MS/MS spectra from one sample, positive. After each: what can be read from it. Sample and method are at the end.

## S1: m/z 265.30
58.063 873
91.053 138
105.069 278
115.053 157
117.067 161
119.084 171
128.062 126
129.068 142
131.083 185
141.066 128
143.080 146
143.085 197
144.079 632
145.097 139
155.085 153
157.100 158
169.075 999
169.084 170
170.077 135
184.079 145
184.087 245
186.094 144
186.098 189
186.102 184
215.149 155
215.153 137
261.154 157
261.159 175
Formula: undetermined. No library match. Elutes at 7.1 min.

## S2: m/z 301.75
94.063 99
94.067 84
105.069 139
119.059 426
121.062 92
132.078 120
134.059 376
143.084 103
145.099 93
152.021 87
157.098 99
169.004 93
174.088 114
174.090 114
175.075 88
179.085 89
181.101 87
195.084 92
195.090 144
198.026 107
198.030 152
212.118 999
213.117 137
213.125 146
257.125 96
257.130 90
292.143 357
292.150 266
Formula: undetermined. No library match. Elutes at 7.1 min.

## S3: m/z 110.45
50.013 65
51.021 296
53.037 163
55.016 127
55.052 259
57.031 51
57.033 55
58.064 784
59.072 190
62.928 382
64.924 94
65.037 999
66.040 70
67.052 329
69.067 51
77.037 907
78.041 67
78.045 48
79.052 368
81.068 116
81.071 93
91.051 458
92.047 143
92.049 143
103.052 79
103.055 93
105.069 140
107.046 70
Formula: undetermined. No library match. Elutes at 7.1 min.

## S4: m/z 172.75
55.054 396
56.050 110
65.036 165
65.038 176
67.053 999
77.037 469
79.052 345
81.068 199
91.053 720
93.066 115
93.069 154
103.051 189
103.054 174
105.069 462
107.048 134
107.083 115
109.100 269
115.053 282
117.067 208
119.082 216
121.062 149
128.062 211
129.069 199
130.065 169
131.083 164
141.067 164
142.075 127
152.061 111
Formula: undetermined. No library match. Elutes at 7.1 min.

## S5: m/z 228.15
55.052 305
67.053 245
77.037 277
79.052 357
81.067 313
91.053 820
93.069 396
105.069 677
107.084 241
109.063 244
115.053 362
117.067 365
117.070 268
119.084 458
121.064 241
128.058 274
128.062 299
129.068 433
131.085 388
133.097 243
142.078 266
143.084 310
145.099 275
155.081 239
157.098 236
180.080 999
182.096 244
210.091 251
By mass alone: 117.070 C9H9+. Formula: undetermined. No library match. Elutes at 7.1 min.

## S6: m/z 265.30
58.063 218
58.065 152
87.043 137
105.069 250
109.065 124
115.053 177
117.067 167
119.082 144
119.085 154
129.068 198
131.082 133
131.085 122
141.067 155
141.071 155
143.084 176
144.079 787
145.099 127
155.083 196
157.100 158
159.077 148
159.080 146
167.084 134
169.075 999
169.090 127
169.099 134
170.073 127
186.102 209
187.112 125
By mass alone: 58.065 C3H8N+. Formula: undetermined. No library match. Elutes at 7.1 min.

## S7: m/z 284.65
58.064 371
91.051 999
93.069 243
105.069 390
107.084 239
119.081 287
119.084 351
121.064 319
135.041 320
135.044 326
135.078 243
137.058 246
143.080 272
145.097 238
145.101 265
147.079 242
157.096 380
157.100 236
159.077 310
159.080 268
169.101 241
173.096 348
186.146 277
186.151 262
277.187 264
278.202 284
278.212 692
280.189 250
Formula: undetermined. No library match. Elutes at 7.1 min.

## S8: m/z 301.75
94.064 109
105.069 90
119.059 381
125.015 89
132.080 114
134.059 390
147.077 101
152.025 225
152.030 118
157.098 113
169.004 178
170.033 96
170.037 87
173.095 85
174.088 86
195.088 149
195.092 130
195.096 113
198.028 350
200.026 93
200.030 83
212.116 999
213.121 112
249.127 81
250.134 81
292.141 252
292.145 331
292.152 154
Formula: undetermined. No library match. Elutes at 7.1 min.

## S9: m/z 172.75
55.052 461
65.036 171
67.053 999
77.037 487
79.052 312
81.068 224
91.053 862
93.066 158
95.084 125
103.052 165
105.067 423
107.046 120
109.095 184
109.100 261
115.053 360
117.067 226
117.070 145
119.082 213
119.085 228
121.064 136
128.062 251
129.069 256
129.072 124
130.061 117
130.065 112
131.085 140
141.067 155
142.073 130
Formula: undetermined. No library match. Elutes at 7.1 min.

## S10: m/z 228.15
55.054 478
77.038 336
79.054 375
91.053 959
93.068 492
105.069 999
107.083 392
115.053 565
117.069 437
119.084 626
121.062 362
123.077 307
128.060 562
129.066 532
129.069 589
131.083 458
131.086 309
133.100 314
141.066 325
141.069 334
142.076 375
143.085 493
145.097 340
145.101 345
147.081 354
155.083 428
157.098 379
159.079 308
By mass alone: 143.085 C11H11+, 77.038 C6H5+. Formula: undetermined. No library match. Elutes at 7.1 min.

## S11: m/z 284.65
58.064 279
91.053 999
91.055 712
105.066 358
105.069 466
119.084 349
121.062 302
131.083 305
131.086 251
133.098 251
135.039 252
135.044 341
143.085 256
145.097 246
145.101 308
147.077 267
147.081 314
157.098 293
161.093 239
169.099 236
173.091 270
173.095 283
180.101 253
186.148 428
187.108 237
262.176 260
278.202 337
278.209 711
Formula: undetermined. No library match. Elutes at 7.1 min.

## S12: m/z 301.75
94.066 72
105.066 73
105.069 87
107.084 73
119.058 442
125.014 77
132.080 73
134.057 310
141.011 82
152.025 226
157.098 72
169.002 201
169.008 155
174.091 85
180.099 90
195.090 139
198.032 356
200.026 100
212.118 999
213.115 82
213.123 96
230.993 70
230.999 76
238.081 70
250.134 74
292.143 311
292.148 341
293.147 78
Formula: undetermined. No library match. Elutes at 7.1 min.

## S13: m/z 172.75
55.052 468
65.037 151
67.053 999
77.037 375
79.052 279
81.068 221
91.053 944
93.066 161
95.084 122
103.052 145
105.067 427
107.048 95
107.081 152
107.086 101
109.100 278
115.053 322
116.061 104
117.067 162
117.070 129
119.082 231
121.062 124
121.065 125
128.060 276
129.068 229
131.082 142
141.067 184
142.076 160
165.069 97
Formula: undetermined. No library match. Elutes at 7.1 min.

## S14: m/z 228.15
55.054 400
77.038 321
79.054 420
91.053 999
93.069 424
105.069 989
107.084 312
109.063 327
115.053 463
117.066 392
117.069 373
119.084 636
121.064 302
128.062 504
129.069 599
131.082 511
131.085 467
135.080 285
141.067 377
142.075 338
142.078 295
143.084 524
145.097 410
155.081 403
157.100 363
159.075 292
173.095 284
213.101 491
By mass alone: 77.038 C6H5+. Formula: undetermined. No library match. Elutes at 7.1 min.

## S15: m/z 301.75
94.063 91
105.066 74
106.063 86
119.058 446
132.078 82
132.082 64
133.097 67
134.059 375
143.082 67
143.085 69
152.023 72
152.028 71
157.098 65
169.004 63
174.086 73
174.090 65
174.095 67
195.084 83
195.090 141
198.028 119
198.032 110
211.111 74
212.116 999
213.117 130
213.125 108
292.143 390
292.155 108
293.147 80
Formula: undetermined. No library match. Elutes at 7.1 min.

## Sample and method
Study organism: Water
This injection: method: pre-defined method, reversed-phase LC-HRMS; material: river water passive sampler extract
